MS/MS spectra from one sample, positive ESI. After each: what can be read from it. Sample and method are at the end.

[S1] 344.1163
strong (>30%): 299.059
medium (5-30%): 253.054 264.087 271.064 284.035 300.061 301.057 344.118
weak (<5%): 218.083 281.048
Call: Reads as metal adduct ion. (p = 0.67). It comes off at 2.9 min.

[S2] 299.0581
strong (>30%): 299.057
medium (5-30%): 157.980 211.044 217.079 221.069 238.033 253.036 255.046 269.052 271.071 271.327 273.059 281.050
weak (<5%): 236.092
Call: Best ion formula, uncertain: C16H12ClN2O2+. This scan alone may not settle the call. It comes off at 2.9 min.

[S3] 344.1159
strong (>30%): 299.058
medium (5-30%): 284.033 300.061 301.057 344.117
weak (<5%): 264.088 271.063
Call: Reads as metal adduct ion. (p = 0.67). It comes off at 2.9 min.

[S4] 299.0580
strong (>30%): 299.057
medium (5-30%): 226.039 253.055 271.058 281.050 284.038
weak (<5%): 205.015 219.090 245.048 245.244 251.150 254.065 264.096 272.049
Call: Best ion formula, uncertain: C16H12ClN2O2+. This scan alone may not settle the call. It comes off at 2.9 min.

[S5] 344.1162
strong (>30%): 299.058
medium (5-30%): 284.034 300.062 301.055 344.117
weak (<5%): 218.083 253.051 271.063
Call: Reads as metal adduct ion. (p = 0.67). It comes off at 3.0 min.

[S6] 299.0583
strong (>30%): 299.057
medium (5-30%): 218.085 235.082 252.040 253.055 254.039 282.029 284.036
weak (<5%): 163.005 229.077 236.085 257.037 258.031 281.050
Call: Best ion formula, uncertain: C16H12ClN2O2+. It comes off at 3.0 min.

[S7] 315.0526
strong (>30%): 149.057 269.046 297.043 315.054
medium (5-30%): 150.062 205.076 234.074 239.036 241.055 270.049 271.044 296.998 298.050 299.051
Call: C16H12ClN2O3+; most likely C16H11ClN2O3 as [M+H]+. No structure assigned. This scan alone may not settle the call. (p = 0.83). It comes off at 3.0 min.
Candidates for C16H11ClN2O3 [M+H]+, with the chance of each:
0.30 5-[(7-chloroquinolin-4-yl)amino]-2-hydroxybenzoic acid, O=C(O)c1cc(Nc2ccnc3cc(Cl)ccc23)ccc1O
0.70 other

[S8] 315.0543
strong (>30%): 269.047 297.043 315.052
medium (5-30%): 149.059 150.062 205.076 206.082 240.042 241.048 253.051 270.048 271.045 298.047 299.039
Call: [M+H]+ of C16H11ClN2O3; best candidate, uncertain: 5-[(7-chloroquinolin-4-yl)amino]-2-hydroxybenzoic acid, O=C(O)c1cc(Nc2ccnc3cc(Cl)ccc23)ccc1O. Likely class: Quinolines and derivatives. (p = 0.69). It comes off at 3.0 min.
Candidates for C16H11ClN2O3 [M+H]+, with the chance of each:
0.69 5-[(7-chloroquinolin-4-yl)amino]-2-hydroxybenzoic acid, O=C(O)c1cc(Nc2ccnc3cc(Cl)ccc23)ccc1O
0.31 other

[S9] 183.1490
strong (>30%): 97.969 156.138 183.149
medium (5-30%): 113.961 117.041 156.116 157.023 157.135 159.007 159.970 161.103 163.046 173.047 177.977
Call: The ion is C10H19N2O+. This scan alone may not settle the call. It comes off at 3.0 min.

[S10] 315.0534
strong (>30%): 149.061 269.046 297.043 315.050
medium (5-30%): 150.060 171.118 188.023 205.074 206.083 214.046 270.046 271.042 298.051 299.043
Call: Neutral losses: H2O to 297.043, CH2O2 to 269.046. It comes off at 3.0 min.

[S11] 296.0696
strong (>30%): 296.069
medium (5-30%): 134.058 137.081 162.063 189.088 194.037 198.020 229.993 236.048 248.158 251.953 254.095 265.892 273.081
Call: [M+H]+ of C12H13N3O4S; best candidate, uncertain: Acetyl-sulfamethoxazole, CC(=O)Nc1ccc(S(=O)(=O)Nc2cc(C)on2)cc1. It comes off at 3.0 min.

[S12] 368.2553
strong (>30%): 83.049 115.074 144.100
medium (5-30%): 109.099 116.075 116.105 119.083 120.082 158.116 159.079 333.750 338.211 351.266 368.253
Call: Best ion formula, uncertain: C19H34N3O4+. This scan alone may not settle the call. (p = 0.78). It comes off at 3.1 min.

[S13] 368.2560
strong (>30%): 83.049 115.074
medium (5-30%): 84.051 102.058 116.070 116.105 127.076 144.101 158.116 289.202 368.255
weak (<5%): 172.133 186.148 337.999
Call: Best ion formula, uncertain: C19H34N3O4+. This scan alone may not settle the call. (p = 0.77). It comes off at 3.1 min.

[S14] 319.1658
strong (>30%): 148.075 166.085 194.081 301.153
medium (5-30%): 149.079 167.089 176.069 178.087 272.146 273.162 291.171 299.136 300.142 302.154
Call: C17H23N2O4+; most likely C17H22N2O4 as [M+H]+. No structure assigned. This scan alone may not settle the call. (p = 0.77). It comes off at 3.2 min.

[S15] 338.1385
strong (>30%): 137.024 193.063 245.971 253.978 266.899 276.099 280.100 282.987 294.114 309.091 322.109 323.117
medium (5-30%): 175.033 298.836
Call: Best ion formula, uncertain: C20H20NO4+. It comes off at 3.2 min.

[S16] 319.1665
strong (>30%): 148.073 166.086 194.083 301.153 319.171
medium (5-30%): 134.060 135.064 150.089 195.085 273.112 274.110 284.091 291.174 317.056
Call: C17H23N2O4+; most likely C17H22N2O4 as [M+H]+. No structure assigned. This scan alone may not settle the call. (p = 0.73). It comes off at 3.2 min.
Candidates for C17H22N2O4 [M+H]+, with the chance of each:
0.17 CCc1c(Cc2[nH]c(C(=O)O)c(C)c2CC)[nH]c(C(=O)O)c1C
0.83 other

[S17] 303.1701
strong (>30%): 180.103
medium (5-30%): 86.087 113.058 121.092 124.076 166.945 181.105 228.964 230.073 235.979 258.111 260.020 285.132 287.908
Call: C17H23N2O3+; most likely C17H22N2O3 as [M+H]+. No structure assigned. This scan alone may not settle the call. (p = 0.77). It comes off at 3.2 min.

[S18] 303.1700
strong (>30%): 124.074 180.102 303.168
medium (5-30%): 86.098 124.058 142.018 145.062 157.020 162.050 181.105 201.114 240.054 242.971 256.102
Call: C17H23N2O3+; most likely C17H22N2O3 as [M+H]+. No structure assigned. This scan alone may not settle the call. (p = 0.86). It comes off at 3.3 min.

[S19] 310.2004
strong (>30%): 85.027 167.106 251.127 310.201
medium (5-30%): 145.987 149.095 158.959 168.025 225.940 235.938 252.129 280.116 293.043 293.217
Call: Best ion formula, uncertain: C17H28NO4+. (p = 0.62). It comes off at 3.3 min.

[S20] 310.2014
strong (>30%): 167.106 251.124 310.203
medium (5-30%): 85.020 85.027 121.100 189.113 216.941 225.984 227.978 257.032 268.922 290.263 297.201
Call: Best ion formula, uncertain: C17H28NO4+. It comes off at 3.3 min.

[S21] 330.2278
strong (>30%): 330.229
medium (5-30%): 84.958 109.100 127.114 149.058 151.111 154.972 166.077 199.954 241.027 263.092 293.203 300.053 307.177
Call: Best ion formula, uncertain: C17H32NO5+. It comes off at 3.3 min.

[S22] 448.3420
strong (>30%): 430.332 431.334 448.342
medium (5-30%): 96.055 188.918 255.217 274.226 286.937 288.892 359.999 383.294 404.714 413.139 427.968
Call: Best ion formula, uncertain: C27H46NO4+. It comes off at 3.5 min.

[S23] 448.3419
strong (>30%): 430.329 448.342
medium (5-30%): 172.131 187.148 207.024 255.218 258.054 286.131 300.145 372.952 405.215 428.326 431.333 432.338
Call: Best ion formula, uncertain: C27H46NO4+. (p = 0.83). It comes off at 3.5 min.

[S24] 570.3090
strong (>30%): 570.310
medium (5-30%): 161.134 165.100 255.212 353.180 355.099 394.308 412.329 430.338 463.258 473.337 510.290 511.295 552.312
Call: The ion is C29H48NO8S+. This scan alone may not settle the call. It comes off at 3.6 min.

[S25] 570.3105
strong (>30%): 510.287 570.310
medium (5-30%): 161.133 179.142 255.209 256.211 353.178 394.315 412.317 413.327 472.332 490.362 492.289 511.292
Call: Best ion formula, uncertain: C29H48NO8S+. This scan alone may not settle the call. (p = 0.76). It comes off at 3.6 min.

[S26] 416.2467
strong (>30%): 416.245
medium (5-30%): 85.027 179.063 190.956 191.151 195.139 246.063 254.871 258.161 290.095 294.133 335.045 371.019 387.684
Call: Best ion formula, uncertain: C24H34NO5+. This scan alone may not settle the call. It comes off at 3.7 min.

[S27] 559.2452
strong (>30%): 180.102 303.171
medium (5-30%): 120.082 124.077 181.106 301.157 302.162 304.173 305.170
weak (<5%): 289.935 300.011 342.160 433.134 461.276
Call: Fragments with one fitting formula: 124.077 C7H10NO+, 120.082 C8H10N+. It comes off at 3.7 min.

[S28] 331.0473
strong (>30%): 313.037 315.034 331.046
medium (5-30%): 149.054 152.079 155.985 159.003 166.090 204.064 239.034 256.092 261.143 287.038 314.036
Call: Neutral losses: H2O to 313.037. It comes off at 3.8 min.

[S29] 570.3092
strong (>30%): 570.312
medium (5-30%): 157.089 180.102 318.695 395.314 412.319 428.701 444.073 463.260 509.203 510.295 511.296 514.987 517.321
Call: Best ion formula, uncertain: C29H48NO8S+. This scan alone may not settle the call. It comes off at 3.9 min.

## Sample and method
Organism or sample type: Homo sapiens
Mass spectrometer: impact
This injection: method: C18 reverse phase, ESI positive, Maxis Impact HD; material: feces; time: day 12; clinical group: healthy; extract: ethanol-water (9:1)
Dataset: Malawi Legume Study
MassIVE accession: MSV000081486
